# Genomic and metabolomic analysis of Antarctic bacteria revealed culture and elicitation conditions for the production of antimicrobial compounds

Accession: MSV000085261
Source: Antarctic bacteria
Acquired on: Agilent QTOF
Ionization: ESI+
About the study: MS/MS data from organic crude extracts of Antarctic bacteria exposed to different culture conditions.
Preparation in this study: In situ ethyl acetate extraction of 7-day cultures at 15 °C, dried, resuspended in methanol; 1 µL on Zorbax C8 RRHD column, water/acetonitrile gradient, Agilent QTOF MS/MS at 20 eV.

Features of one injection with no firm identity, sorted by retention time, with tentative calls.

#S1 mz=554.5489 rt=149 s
55.0535 -- 0.20 C4H7+; 56.0576 -- 0.03; 57.0694 -- 1.00 C4H9+
58.0664 -- 0.05; 60.0417 -- 0.03; 67.0529 -- 0.08 C5H7+
69.0690 -- 0.12 C5H9+; 70.0653 -- 0.42; 71.0670 -- 0.11
71.0836 -- 0.33; 72.0848 -- 0.04; 81.0671 -- 0.07
83.0812 -- 0.04; 85.0988 -- 0.13; 88.0744 -- 0.40
89.0765 -- 0.04; 102.0900 -- 0.08; 106.0866 -- 0.04
Assignment: Ion formula probably C35H72NO3+.

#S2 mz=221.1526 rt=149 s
51.0218 -- 0.48 C4H3+; 52.0222 -- 0.45; 55.0156 -- 0.36
65.0384 -- 0.57 C5H5+; 66.0478 -- 0.32; 67.0250 -- 0.24
67.0528 -- 0.57 C5H7+; 77.0371 -- 1.00 C6H5+; 79.0534 -- 0.24 C6H7+
91.0546 -- 0.17 C7H7+; 95.0401 -- 0.10; 117.0584 -- 0.17
123.0592 -- 0.13; 150.0470 -- 0.17
Assignment: Ion C14H21O2+, likely [M+H]+ of C14H20O2; structure open.
Candidates for C14H20O2 [M+H]+, with the chance of each: 13-Tetradecene-1,3-diyne-6,7-diol, C#CC#CCC(O)C(O)CCCCCC=C (0.11); 6-Tetradecene-1,3-diyne-5,8-diol, C#CC#CC(O)C=CC(O)CCCCCC (0.04); other (0.85)

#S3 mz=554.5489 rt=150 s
55.0544 -- 0.10 C4H7+; 57.0695 -- 1.00 C4H9+; 58.0695 -- 0.04
69.0683 -- 0.10 C5H9+; 70.0648 -- 0.26; 71.0846 -- 0.27 C5H11+
85.0996 -- 0.08 C6H13+; 88.0745 -- 0.37; 89.0778 -- 0.03
95.0827 -- 0.05; 102.0926 -- 0.03; 106.0843 -- 0.07
Assignment: Ion formula probably C35H72NO3+.

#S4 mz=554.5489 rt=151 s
55.0542 -- 0.12 C4H7+; 57.0689 -- 1.00 C4H9+; 67.0531 -- 0.07 C5H7+
69.0683 -- 0.10 C5H9+; 70.0643 -- 0.48; 71.0698 -- 0.06
71.0847 -- 0.20 C5H11+; 73.0268 -- 0.06 C3H5O2+; 85.1011 -- 0.08 C6H13+
87.0579 -- 0.03; 88.0742 -- 0.39; 95.0831 -- 0.05
102.0902 -- 0.10; 106.0866 -- 0.04
Assignment: Ion formula probably C35H72NO3+.

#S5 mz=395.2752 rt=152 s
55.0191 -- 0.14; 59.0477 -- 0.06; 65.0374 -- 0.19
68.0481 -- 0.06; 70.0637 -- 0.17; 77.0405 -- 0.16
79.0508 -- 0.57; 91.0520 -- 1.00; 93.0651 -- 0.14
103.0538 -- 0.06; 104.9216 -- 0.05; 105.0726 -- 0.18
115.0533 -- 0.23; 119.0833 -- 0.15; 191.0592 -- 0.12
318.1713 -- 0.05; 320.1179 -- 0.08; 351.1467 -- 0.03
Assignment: Low-mass fragments fit 70.0637 C4H8N+, 59.0477 C3H7O+, 55.0191 C3H3O+.

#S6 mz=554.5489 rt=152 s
55.0529 -- 0.33 C4H7+; 57.0698 -- 1.00 C4H9+; 58.0713 -- 0.10
67.0533 -- 0.04 C5H7+; 69.0690 -- 0.08 C5H9+; 70.0643 -- 0.50
71.0658 -- 0.12; 71.0848 -- 0.44 C5H11+; 73.0275 -- 0.08 C3H5O2+
81.0689 -- 0.10 C6H9+; 83.0833 -- 0.04; 85.0995 -- 0.04
88.0740 -- 0.27; 89.0768 -- 0.11; 102.0894 -- 0.13
105.0501 -- 0.04; 106.0858 -- 0.07; 109.1021 -- 0.05 C8H13+
Assignment: Ion formula probably C35H72NO3+.

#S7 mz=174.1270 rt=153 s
51.0224 -- 1.00 C4H3+; 52.0247 -- 0.11; 54.0336 -- 0.10 C3H4N+
62.0122 -- 0.13; 63.0213 -- 0.10 C5H3+; 64.0257 -- 0.19
65.0377 -- 0.64 C5H5+; 66.0429 -- 0.14; 75.0236 -- 0.32
77.0378 -- 0.95 C6H5+ (C6H11N lost); 78.0364 -- 0.11; 89.0368 -- 0.74 C7H5+ (C5H11N lost)
90.0463 -- 0.29; 91.0530 -- 0.29 C7H7+ (C5H9N lost); 101.0379 -- 0.10 C8H5+ (C4H11N lost)
115.0523 -- 0.66 C9H7+ (C3H9N lost); 116.0617 -- 0.09; 142.0653 -- 0.07
Assignment: Tentatively 2,2,4-Trimethyl-1,2-dihydroquinoline, CC1=CC(C)(C)Nc2ccccc21 (C12H15N, [M+H]+).
Candidates for C12H15N [M+H]+, with the chance of each: 2,2,4-Trimethyl-1,2-dihydroquinoline, CC1=CC(C)(C)Nc2ccccc21 (0.55); other (0.45)

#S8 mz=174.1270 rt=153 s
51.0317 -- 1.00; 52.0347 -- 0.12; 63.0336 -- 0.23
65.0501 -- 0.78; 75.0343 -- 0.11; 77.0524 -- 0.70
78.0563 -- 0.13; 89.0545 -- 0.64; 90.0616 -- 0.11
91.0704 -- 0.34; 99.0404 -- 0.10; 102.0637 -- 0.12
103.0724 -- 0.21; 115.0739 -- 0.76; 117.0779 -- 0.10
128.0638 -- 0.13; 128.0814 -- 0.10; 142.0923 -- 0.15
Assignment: The ion is C12H16N+. This scan alone may not settle the call. Much of the strong signal is not assigned to this ion.
